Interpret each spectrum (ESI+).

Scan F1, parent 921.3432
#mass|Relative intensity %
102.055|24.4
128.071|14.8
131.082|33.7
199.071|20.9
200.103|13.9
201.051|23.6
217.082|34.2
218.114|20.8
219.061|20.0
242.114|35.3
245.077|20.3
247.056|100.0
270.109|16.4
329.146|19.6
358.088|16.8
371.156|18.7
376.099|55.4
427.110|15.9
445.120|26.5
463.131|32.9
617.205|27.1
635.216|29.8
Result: Small ions: 131.082 C5H11N2O2+, 128.071 C6H10NO2+, 102.055 C4H8NO2+. Retention time: 42 s.

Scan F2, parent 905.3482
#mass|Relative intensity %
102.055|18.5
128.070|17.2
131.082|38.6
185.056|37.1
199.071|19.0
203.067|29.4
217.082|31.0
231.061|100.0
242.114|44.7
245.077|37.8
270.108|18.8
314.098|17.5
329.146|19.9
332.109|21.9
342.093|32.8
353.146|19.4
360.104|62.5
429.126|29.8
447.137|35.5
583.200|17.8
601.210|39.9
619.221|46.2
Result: Small ions: 131.082 C5H11N2O2+, 128.070 C6H10NO2+, 102.055 C4H8NO2+. Retention time: 42 s.

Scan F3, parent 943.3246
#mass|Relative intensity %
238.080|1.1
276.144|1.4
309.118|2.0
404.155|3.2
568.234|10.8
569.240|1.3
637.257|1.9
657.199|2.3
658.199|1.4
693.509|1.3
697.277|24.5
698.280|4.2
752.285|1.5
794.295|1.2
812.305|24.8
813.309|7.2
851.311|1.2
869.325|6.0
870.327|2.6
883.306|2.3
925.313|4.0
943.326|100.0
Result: Mass differences fit H2O to 925.313, C2H2O3 to 869.325. Retention time: 44 s.

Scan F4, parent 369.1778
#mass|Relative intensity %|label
116.071|100.0|C5H10NO2+
127.087|5.6|C6H11N2O+
167.154|14.1|C10H19N2+
169.134|5.7|C9H17N2O+
173.092|48.4|C7H13N2O3+ (loss of C9H12N2O3)
195.149|13.7|C11H19N2O+ (loss of C5H6N2O5)
197.092|60.0|C9H13N2O3+ (loss of C7H12N2O3)
223.144|13.9|C12H19N2O2+ (loss of C4H6N2O4)
254.114|12.4|C11H16N3O4+ (loss of C5H9NO2)
270.108|4.3|C11H16N3O5+ (loss of C5H9NO)
273.145|6.4|C12H21N2O5+ (loss of C4H4N2O)
329.043|4.1|
351.167|7.6|C16H23N4O5+ (loss of H2O)
Result: Tentative composition C16H25N4O6+. Retention time: 88 s.

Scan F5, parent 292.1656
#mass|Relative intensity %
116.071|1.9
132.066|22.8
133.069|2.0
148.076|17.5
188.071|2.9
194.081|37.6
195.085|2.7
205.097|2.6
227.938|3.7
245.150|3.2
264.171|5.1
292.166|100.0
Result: Formula candidates: C15H22N3O3+ 0.89. If C15H22N3O3+: assigned ions: 264.171 C14H22N3O2+, 205.097 C11H13N2O2+, 194.081 C10H12NO3+, 188.071 C11H10NO2+, 148.076 C9H10NO+, 132.066 C5H10NO3+, 116.071 C5H10NO2+. Mass differences fit CO to 264.171. Retention time: 102 s.

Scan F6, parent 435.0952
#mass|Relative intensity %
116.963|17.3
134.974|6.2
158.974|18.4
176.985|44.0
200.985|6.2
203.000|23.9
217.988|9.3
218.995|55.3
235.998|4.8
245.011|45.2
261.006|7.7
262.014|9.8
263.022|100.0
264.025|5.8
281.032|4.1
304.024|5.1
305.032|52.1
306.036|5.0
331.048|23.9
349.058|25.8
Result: Likely metal adduct ion. Retention time: 107 s.

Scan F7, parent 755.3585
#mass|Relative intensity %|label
171.077|15.5|C7H11N2O3+
268.130|7.1|C12H18N3O4+
318.130|8.6|C12H20N3O7+
410.240|4.1|
415.183|100.0|
416.186|12.6|
472.204|6.3|
585.252|69.7|C24H37N6O11+ (loss of C8H14N2O2)
586.255|13.0|
Result: Tentative composition C32H51N8O13+. Retention time: 113 s.

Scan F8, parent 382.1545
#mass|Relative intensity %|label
182.050|14.3|C6H8N5S+
194.050|12.5|C7H8N5S+ (loss of C9H16O4)
250.112|100.0|C11H16N5S+ (*n1cnc2c(NCC=C(C)C)nc(SC)nc21)
251.116|7.3|
382.155|41.9|C16H24N5O4S+ (precursor)
Result: [M+H]+ of C16H23N5O4S, probably CSc1nc(NCC=C(C)C)c2ncn(C3OC(CO)C(O)C3O)c2n1. Retention time: 283 s.
Chance of each structure for C16H23N5O4S [M+H]+: CSc1nc(NCC=C(C)C)c2ncn(C3OC(CO)C(O)C3O)c2n1: 0.74; none of these: 0.26

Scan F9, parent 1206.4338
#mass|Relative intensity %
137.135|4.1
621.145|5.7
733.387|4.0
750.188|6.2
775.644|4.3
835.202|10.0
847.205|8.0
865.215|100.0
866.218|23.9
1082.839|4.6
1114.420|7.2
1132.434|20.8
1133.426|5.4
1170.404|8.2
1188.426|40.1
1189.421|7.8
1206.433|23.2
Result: Mass differences fit H2O to 1188.426, C2H2O3 to 1132.434. Retention time: 347 s.

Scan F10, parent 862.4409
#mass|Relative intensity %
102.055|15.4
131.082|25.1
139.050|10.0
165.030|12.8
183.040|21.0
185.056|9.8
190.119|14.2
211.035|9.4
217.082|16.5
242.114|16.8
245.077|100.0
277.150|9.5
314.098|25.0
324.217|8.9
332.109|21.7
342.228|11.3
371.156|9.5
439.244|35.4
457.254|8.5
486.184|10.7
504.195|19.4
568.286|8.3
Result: Small ions: 139.050 C6H7N2O2+, 131.082 C5H11N2O2+, 102.055 C4H8NO2+. Retention time: 361 s.

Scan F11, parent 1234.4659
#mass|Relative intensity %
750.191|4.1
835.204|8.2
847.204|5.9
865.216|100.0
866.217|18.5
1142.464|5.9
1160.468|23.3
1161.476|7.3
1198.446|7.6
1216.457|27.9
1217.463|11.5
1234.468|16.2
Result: Mass differences fit H2O to 1216.457, C2H2O3 to 1160.468. Retention time: 392 s.

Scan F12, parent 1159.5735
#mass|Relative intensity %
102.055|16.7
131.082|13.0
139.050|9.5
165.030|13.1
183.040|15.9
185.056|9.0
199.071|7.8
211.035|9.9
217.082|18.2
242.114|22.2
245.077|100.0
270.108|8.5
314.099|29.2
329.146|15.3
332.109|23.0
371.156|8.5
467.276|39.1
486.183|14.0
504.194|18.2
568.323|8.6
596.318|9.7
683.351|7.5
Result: Small ions: 139.050 C6H7N2O2+, 131.082 C5H11N2O2+, 102.055 C4H8NO2+. Retention time: 400 s.

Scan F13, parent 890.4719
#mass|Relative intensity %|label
102.055|18.2|C4H8NO2+
128.071|8.3|C6H10NO2+
131.082|22.3|C5H11N2O2+
139.050|10.8|C6H7N2O2+
165.030|17.1|C7H5N2O3+
183.040|21.1|C7H7N2O4+
185.056|10.9|C7H9N2O4+
190.119|15.4|C7H16N3O3+
199.071|7.6|C8H11N2O4+
211.035|9.0|C8H7N2O5+
217.082|18.3|C8H13N2O5+
242.114|17.1|C10H16N3O4+
245.077|100.0|C9H13N2O6+
260.124|8.0|C10H18N3O5+
277.151|8.4|C10H21N4O5+
314.098|27.5|C12H16N3O7+
332.109|24.3|C12H18N3O8+
352.248|9.3|
370.259|11.2|
467.275|32.2|
486.183|11.7|
504.194|12.7|
Result: Tentative composition C39H68N7O16+. Retention time: 407 s.

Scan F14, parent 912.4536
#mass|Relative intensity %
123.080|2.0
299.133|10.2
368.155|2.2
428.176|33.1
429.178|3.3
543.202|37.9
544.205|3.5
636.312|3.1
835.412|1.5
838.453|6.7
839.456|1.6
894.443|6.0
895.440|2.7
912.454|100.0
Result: Mass differences fit H2O to 894.443, C2H2O3 to 838.453. Small ions: 123.080 C8H11O+. Retention time: 407 s.

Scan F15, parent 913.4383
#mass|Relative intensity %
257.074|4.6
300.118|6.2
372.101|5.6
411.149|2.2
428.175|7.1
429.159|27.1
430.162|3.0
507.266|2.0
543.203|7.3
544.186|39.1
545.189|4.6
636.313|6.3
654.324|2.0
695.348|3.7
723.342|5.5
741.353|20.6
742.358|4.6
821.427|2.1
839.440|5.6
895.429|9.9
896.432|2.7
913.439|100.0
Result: Mass differences fit H2O to 895.429, C2H2O3 to 839.440. Retention time: 410 s.

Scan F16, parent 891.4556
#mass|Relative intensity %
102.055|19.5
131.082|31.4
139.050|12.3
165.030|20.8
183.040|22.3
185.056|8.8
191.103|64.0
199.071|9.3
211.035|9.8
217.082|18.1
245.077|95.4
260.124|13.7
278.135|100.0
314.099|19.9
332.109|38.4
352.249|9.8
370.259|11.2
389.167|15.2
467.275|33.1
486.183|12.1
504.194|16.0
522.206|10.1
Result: Small ions: 139.050 C6H7N2O2+, 131.082 C5H11N2O2+, 102.055 C4H8NO2+. Retention time: 416 s.

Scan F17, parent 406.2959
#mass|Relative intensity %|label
119.049|4.6|C8H7O+
136.076|91.5|C8H10NO+
137.060|7.3|C8H9O2+
137.079|4.8|
179.070|54.0|C10H11O3+
196.097|100.0|C10H14NO3+
197.100|6.9|
Result: Likely methyl 3-(4-hydroxyphenyl)-2-(tetradecanoylamino)propanoate, CCCCCCCCCCCCCC(=O)NC(Cc1ccc(O)cc1)C(=O)OC or a close isomer (C24H39NO4, [M+H]+). Likely class: Carboxylic acids and derivatives. Retention time: 477 s.
Chance of each structure for C24H39NO4 [M+H]+: methyl 3-(4-hydroxyphenyl)-2-(tetradecanoylamino)propanoate, CCCCCCCCCCCCCC(=O)NC(Cc1ccc(O)cc1)C(=O)OC: 0.72; CCCCCCC(CCCCCC)C(=O)NC(Cc1ccc(O)cc1)C(=O)OC: 0.04; none of these: 0.24

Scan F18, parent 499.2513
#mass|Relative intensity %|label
109.101|20.8|C8H13+
123.042|100.0|C5H8NaO2+
123.080|26.2|C8H11O+
123.117|14.7|C9H15+
137.057|46.7|C6H10NaO2+
165.052|14.7|C7H10NaO3+
177.089|15.3|C9H14NaO2+
179.068|20.3|C8H12NaO3+
181.084|49.8|C8H14NaO3+
195.099|23.2|C9H16NaO3+
197.079|20.5|C8H14NaO4+
209.079|18.2|C9H14NaO4+
223.094|17.6|C10H16NaO4+
235.131|14.4|C12H20NaO3+
237.110|41.4|C11H18NaO4+
251.125|17.6|C12H20NaO4+
253.105|14.8|C11H18NaO5+
295.152|18.5|C14H24NaO5+
309.168|17.1|C15H26NaO5+ (loss of C8H14O5)
311.147|19.5|C14H24NaO6+ (loss of C9H16O4)
369.189|18.1|C17H30NaO7+ (loss of C6H10O3)
499.251|38.5|C23H40NaO10+ (precursor)
Result: Ion C23H40NaO10+, likely [M+Na]+ of C23H40O10; structure open. A better scan would help confirm this. Retention time: 491 s.

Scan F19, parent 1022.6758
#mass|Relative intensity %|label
199.181|49.8|C11H23N2O+
201.124|34.2|C9H17N2O3+
227.176|84.9|C12H23N2O2+
229.119|42.0|
245.186|26.8|C12H25N2O3+
296.197|16.9|C15H26N3O3+
326.244|17.4|C17H32N3O3+
328.187|51.2|
338.232|60.6|C19H32NO4+
342.203|46.9|
356.244|61.8|
360.213|18.9|C16H30N3O6+
395.266|39.5|C20H35N4O4+
423.261|30.5|
441.271|100.0|
451.318|51.9|
455.287|20.1|
469.328|86.9|
554.356|23.1|
564.402|21.1|
582.412|57.4|
685.450|53.9|
Result: [M+H]+ of C52H91N7O13; a weak lead is [Leu4]Surfactin, CC(C)CCCCCCCC1CC(=O)NC(CCC(=O)O)C(=O)NC(CC(C)C)C(=O)NC(CC(C)C)C(=O)NC(CC(C)C)C(=O)NC(CC(=O)O)C(=O)NC(CC(C)C)C(=O)NC(CC(C)C)C(=O)O1 or something close to it. A better scan would help confirm this. Retention time: 502 s.

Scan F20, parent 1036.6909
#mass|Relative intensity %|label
199.181|49.2|C11H23N2O+
201.124|30.0|C9H17N2O3+
227.176|93.8|C12H23N2O2+
229.119|32.3|C10H17N2O4+
245.186|29.9|C12H25N2O3+
326.244|20.8|C17H32N3O3+
328.187|57.6|
342.203|40.0|
352.249|69.6|
360.213|23.0|
370.259|67.6|
395.266|45.3|
423.261|22.8|
441.271|100.0|
455.287|22.4|
465.333|66.5|
483.344|83.1|
554.355|28.2|
578.417|26.6|
596.428|52.4|
685.451|69.0|
686.454|18.8|
Result: Ion C53H94N7O13+, likely [M+H]+ of C53H93N7O13; structure open. Retention time: 508 s.
Chance of each structure for C53H93N7O13 [M+H]+: Surfactin C, CC(C)CCCCCCCCCC1CC(O)=NC(CCC(=O)O)C(O)=NC(CC(C)C)C(O)=NC(CC(C)C)C(O)=NC(C(C)C)C(O)=NC(CC(=O)O)C(O)=NC(CC(C)C)C(O)=NC(CC(C)C)C(=O)O1: 0.11; CCCCCCCCCCCCC1CC(=O)NC(CCC(=O)O)C(=O)NC(CC(C)C)C(=O)NC(CC(C)C)C(=O)NC(C(C)C)C(=O)NC(CC(=O)O)C(=O)NC(CC(C)C)C(=O)NC(CC(C)C)C(=O)O1: 0.11; CCC(C)CCCCCCCCC1CC(O)=NC(CCC(=O)O)C(O)=NC(CC(C)C)C(O)=NC(CC(C)C)C(O)=NC(C(C)C)C(O)=NC(CC(=O)O)C(O)=NC(CC(C)C)C(O)=NC(CC(C)C)C(=O)O1: 0.06; CC(C)CCCCCCCCCCC1OC(=O)C(CC(C)C)NC(=O)C(CC(C)C)NC(=O)C(CC(=O)O)NC(=O)C(C(C)C)NC(=O)C(CC(C)C)NC(=O)C(CC(C)C)NC(=O)C(CCC(=O)O)NC1=O: 0.04; none of these: 0.68

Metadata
Organism or sample type: Lysobacter sp. YR284
Instrument: Q Exactive
Preparation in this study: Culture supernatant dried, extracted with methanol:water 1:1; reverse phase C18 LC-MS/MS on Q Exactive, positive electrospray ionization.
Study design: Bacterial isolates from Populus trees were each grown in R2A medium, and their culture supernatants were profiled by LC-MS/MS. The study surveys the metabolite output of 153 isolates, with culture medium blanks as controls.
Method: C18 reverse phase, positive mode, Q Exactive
Material: culture supernatant
Extract: methanol-water (1:1)
Medium: R2A
Strain: Lysobacter sp. YR284
Study: Populus trees 153 microbial isolates
Repository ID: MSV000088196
